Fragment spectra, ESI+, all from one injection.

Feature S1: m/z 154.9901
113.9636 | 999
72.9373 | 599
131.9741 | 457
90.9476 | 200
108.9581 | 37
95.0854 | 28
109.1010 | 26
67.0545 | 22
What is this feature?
Likely inorganic or metal-containing ion. (p = 0.80). RT 249 s.

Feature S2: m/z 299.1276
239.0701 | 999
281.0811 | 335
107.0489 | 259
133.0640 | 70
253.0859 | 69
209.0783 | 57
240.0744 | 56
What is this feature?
[M+H]+ of C18H18O4, probably Enterolactone, O=C1OCC(Cc2cccc(O)c2)C1Cc1cccc(O)c1. (p = 0.79). RT 250 s.
Possible structures for C18H18O4 [M+H]+ (probability): Enterolactone, O=C1OCC(Cc2cccc(O)c2)C1Cc1cccc(O)c1, p=79%; not listed, p=21%
Fragment ions: 107.0489: C7H7O+ (*Cc1cccc(O)c1); 133.0640: C9H9O+; 239.0701: C15H11O3+ (C3H8O lost); 253.0859: C16H13O3+ (C2H6O lost)

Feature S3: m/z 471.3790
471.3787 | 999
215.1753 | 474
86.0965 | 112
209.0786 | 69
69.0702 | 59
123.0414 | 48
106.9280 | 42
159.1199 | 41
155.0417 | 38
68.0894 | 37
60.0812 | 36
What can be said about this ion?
Ion formula probably C26H51N2O5+. (p = 0.53). RT 255 s.
Fragment ions: 60.0812: C3H10N+; 69.0702: C5H9+; 86.0965: C5H12N+; 215.1753: C11H23N2O2+; 471.3787: C26H51N2O5+ precursor

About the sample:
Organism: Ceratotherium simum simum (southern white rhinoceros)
Acquired on: Q Exactive
Preparation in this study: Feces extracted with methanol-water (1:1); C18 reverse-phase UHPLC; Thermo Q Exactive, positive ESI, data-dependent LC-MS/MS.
This injection: extract: methanol-water (1:1); sex: female; method: C18 reverse phase, positive ESI, Q Exactive; material: feces; health: healthy; latitude and longitude as deposited: 32.88 N, 117.23 W; setting: zoo
Study: SD Zoo - Rhino fecal samples 2019
